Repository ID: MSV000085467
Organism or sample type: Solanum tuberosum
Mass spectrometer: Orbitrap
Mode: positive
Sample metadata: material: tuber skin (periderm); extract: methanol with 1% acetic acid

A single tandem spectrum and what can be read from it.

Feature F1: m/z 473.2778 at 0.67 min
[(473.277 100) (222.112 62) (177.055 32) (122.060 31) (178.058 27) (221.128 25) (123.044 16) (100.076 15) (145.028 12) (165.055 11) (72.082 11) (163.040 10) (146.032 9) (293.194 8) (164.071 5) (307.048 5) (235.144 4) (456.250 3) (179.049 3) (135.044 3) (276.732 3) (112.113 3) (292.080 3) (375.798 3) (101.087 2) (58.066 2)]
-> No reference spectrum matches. Tentative formulas, best first: C25H37N4O5+ (score 0.10, explains 87%). Low-mass fragments fit 122.060 C7H8NO+, 100.076 C5H10NO+, 72.082 C4H10N+.
